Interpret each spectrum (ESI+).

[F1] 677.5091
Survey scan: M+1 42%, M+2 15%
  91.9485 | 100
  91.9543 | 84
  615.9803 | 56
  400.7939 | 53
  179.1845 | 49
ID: The ion is C39H74KO6+. Another ion of the same compound would help confirm this. Much of the strong signal is not assigned to this ion. Elutes at 985 s. CE 27.5.

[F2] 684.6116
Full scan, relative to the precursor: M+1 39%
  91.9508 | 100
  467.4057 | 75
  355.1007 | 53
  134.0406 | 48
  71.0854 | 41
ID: Ion formula probably C41H82NO6+. Elutes at 985 s. CE 27.5.

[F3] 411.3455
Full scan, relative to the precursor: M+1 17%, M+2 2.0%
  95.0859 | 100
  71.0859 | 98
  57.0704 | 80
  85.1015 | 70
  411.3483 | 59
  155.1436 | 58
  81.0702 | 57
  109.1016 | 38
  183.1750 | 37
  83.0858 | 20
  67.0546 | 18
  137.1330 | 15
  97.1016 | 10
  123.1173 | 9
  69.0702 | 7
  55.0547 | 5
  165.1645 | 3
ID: Ion formula probably C25H47O4+. Elutes at 985 s. CE 27.5.
Peaks: 55.0547: C4H7+; 57.0704: C4H9+; 67.0546: C5H7+; 69.0702: C5H9+; 71.0859: C5H11+; 81.0702: C6H9+; 83.0858: C6H11+; 85.1015: C6H13+; 95.0859: C7H11+; 97.1016: C7H13+; 109.1016: C8H13+; 123.1173: C9H15+; 137.1330: C10H17+; 155.1436: C10H19O+; 183.1750: C12H23O+; 411.3483: C25H47O4+ (precursor)

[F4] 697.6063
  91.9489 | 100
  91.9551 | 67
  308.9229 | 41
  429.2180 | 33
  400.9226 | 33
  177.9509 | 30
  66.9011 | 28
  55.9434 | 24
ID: Reads as inorganic or metal-containing ion. Elutes at 985 s. CE 27.5.

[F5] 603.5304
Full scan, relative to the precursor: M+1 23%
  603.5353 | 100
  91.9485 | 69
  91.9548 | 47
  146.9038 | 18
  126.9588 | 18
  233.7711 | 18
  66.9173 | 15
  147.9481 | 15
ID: Reads as inorganic or metal-containing ion. Elutes at 986 s. CE 27.5.

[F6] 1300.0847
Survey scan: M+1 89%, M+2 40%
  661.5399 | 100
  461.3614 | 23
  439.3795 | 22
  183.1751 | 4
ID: Ion formula probably C78H148NaO12+. Much of the strong signal is not assigned to this ion. Elutes at 986 s. CE 27.5.

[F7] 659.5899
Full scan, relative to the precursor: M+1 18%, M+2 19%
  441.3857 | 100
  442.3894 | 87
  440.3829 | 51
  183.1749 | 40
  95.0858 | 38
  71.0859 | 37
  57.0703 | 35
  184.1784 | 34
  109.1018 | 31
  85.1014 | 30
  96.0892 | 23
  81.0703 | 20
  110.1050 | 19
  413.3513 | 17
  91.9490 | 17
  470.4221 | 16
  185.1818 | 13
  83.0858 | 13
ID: Fragments with one fitting formula: 109.1018 C8H13+, 95.0858 C7H11+, 85.1014 C6H13+, 83.0858 C6H11+, 81.0703 C6H9+, 71.0859 C5H11+, 57.0703 C4H9+. Elutes at 986 s. CE 27.5.

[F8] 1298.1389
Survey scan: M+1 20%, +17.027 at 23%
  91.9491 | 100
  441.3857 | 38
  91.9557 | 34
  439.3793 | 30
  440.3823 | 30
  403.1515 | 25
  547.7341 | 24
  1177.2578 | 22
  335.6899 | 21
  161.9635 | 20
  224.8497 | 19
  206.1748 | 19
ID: Ion formula probably C82H153O10+. Another ion of the same compound would help confirm this. Much of the strong signal is not assigned to this ion. Elutes at 988 s. CE 27.5.

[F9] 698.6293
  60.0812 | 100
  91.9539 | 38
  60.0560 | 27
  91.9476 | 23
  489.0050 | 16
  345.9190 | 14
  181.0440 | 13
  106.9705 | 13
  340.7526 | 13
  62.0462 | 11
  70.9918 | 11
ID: Ion formula probably C42H84NO6+. Much of the strong signal is not assigned to this ion. The spectrum may be mixed. Elutes at 988 s. CE 27.5.

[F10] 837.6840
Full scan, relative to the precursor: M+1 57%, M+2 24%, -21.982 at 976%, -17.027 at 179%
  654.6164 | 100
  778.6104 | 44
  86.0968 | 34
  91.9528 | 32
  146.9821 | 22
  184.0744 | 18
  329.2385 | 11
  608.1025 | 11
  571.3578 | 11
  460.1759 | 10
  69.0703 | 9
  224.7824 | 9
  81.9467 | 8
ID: Probably SM 42:1;O2, C47H95N2O6P, as [M+Na]+. Elutes at 989 s. CE 27.5.
Peaks: 69.0703: C5H9+; 86.0968: C5H12N+; 146.9821: C2H5NaO4P+; 778.6104: C44H86NNaO6P+ (C3H9N lost)

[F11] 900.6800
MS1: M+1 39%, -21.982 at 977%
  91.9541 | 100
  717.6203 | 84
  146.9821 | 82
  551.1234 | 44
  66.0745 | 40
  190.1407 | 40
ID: Ion formula probably C52H96NNaO7P+. Another ion of the same compound would help confirm this. Much of the strong signal is not assigned to this ion. Elutes at 989 s. CE 27.5.

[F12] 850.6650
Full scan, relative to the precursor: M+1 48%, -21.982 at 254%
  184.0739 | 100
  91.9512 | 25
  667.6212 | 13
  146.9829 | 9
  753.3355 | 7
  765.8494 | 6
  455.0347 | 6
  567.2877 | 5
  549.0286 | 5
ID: A weak lead: PC O-42:5, C50H92NO7P, [M+H]+. Elutes at 991 s. CE 27.5.
Peaks: 184.0739: C5H15NO4P+

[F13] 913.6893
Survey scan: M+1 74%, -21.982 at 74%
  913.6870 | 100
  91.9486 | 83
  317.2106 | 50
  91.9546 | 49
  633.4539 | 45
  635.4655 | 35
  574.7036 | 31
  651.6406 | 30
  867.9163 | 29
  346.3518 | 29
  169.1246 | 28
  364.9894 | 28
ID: Ion formula probably C57H94NaO7+. This scan alone may not settle the call. Elutes at 991 s. CE 27.5.

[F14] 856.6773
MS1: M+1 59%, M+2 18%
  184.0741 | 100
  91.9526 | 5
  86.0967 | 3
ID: Ion formula probably C49H95NO8P+. Elutes at 992 s. CE 27.5.
Peaks: 184.0741: C5H15NO4P+

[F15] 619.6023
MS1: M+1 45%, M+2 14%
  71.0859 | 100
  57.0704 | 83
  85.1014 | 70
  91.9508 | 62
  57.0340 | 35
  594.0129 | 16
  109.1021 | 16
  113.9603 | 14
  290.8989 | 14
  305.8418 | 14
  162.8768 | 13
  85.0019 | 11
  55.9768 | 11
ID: Tentative formulas, best first: C41H79O3+ (53% of fragment height). Top candidate: [M+H]+ of C41H78O3. Assuming C41H79O3+: peaks explained: 109.1021 C8H13+, 85.1014 C6H13+, 71.0859 C5H11+, 57.0704 C4H9+, 57.0340 C3H5O+. Elutes at 992 s. CE 27.5.

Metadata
Acquired on: Thermo Q Exactive Orbitrap
Run type: pooled QC
This injection: chromatography: Reversed phase; Thermo Acclaim C30 (150 x 2.1mm,3um); material: Blood (plasma)
Title: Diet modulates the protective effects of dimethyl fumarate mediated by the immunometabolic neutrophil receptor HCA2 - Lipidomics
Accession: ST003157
